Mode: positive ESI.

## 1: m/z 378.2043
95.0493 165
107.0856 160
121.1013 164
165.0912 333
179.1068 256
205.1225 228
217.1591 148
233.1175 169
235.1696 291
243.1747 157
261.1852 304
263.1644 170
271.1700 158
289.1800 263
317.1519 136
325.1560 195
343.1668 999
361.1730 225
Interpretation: Best ion formula, uncertain: C18H33ClNO5+. (p = 0.76). Eluted at 518 s.
Peak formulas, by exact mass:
- 343.1668 = C18H28ClO4+ (H2O + NH3 lost)
- 325.1560 = C18H26ClO3+ (2 H2O + NH3 lost)
- 317.1519 = C16H26ClO4+ (C2H7NO lost)
- 263.1644 = C16H23O3+
- 261.1852 = C17H25O2+
- 243.1747 = C17H23O+
- 235.1696 = C15H23O2+
- 217.1591 = C15H21O+
- 205.1225 = C13H17O2+
- 179.1068 = C11H15O2+
- 165.0912 = C10H13O2+
- 121.1013 = C9H13+
- 107.0856 = C8H11+
- 95.0493 = C6H7O+

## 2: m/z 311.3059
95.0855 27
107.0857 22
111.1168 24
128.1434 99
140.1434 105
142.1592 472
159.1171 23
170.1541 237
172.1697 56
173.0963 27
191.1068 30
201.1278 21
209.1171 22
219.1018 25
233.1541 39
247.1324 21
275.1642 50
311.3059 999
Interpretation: C19H39N2O+; most likely C19H38N2O as [M+H]+. No structure assigned. A better scan would help confirm this. (p = 0.78). Eluted at 522 s.
Peak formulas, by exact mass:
- 311.3059 = C19H39N2O+ (precursor)
- 172.1697 = C10H22NO+
- 170.1541 = C10H20NO+
- 159.1171 = C12H15+
- 142.1592 = C9H20N+
- 140.1434 = C9H18N+
- 128.1434 = C8H18N+
- 111.1168 = C8H15+
- 107.0857 = C8H11+
- 95.0855 = C7H11+

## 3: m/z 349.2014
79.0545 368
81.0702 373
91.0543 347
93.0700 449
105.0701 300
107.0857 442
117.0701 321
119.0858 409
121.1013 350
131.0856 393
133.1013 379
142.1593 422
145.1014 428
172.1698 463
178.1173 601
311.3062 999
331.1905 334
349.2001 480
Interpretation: C20H29O5+; most likely C20H28O5 as [M+H]+. No structure assigned. (p = 0.89). Eluted at 532 s.
Peak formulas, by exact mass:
- 349.2001 = C20H29O5+ (precursor)
- 331.1905 = C20H27O4+ (H2O lost)
- 145.1014 = C11H13+
- 133.1013 = C10H13+
- 131.0856 = C10H11+
- 121.1013 = C9H13+
- 119.0858 = C9H11+
- 117.0701 = C9H9+
- 107.0857 = C8H11+
- 105.0701 = C8H9+
- 93.0700 = C7H9+
- 91.0543 = C7H7+
- 81.0702 = C6H9+
- 79.0545 = C6H7+

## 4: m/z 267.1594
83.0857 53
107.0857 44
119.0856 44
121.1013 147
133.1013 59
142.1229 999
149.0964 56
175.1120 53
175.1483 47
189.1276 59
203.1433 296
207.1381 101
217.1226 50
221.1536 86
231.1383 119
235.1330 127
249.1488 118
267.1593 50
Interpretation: Composition C15H23O4+; not identified further. Some main peaks are unassigned, so the spectrum may be mixed. Eluted at 527 s.

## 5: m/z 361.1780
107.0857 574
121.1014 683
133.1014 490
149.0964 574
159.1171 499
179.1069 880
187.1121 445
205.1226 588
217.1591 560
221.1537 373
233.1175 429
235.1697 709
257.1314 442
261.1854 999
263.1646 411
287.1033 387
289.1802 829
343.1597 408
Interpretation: Best ion formula, uncertain: C18H30ClO5+. This ion alone may not settle the call. (p = 0.67). Eluted at 510 s.
Peak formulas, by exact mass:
- 289.1802 = C18H25O3+ (H5ClO2 lost)
- 263.1646 = C16H23O3+ (C2H7ClO2 lost)
- 261.1854 = C17H25O2+ (CH5ClO3 lost)
- 257.1314 = C14H22ClO2+
- 235.1697 = C15H23O2+
- 221.1537 = C14H21O2+
- 217.1591 = C15H21O+
- 187.1121 = C13H15O+
- 179.1069 = C11H15O2+
- 159.1171 = C12H15+
- 149.0964 = C10H13O+
- 133.1014 = C10H13+
- 121.1014 = C9H13+
- 107.0857 = C8H11+

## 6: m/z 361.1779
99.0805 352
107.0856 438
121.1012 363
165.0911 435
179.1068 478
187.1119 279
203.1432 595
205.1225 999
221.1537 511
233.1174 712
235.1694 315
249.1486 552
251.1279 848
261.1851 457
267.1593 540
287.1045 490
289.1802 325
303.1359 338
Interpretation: Tentative formulas, best first: C17H30O6P+ (92% of fragment height). If right, neutral C17H29O6P, [M+H]+. Assuming C17H30O6P+: peaks explained: 303.1359 C14H24O5P+, 287.1045 C13H20O5P+, 261.1851 C17H25O2+, 249.1486 C15H21O3+, 235.1694 C15H23O2+, 233.1174 C14H17O3+, 221.1537 C14H21O2+, 205.1225 C13H17O2+, 203.1432 C14H19O+, 187.1119 C13H15O+, 179.1068 C11H15O2+, 165.0911 C10H13O2+, 121.1012 C9H13+, 107.0856 C8H11+, 99.0805 C6H11O+. Eluted at 523 s.

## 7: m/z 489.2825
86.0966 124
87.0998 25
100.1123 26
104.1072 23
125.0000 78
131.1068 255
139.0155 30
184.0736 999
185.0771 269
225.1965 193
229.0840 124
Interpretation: Best ion formula, uncertain: C24H43NO7P+. The selected precursor is its M+1 isotope peak. (p = 0.82). Eluted at 505 s.

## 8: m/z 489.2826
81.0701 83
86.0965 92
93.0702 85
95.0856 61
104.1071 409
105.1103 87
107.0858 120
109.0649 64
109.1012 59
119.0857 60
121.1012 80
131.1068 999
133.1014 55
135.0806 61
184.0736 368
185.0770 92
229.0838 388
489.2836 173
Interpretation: By mass alone: 135.0806 C9H11O+, 133.1014 C10H13+, 131.1068 C7H15O2+, 121.1012 C9H13+, 119.0857 C9H11+, 109.1012 C8H13+, 109.0649 C7H9O+, 107.0858 C8H11+, 104.1071 C5H14NO+, 95.0856 C7H11+, 93.0702 C7H9+, 86.0965 C5H12N+, 81.0701 C6H9+. Eluted at 524 s.

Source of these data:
Source given for the study: Ocean Environmental Samples
Instrument: Q Exactive
Run details: method: Q Exactive
Title: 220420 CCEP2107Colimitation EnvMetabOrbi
